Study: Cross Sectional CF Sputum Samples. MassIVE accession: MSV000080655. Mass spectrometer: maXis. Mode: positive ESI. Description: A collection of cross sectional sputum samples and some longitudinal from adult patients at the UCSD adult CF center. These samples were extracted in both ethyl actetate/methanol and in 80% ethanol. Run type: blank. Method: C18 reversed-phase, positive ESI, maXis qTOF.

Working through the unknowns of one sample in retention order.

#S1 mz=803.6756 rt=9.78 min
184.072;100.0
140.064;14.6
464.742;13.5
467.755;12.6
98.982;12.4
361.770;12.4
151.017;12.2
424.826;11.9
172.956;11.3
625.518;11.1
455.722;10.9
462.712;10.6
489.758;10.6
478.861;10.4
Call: Best ion formula, uncertain: C46H93NO7P+. What was isolated is the M+1 isotope of that ion.

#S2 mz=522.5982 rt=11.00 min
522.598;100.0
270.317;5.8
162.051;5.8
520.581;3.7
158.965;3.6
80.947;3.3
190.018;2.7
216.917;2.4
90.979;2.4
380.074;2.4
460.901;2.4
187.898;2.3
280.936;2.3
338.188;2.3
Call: Best ion formula, uncertain: C36H76N+.

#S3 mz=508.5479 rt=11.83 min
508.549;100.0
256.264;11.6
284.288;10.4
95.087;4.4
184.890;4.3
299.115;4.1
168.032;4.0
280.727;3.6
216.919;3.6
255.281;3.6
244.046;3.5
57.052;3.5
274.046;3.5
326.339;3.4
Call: Formula: undetermined. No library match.
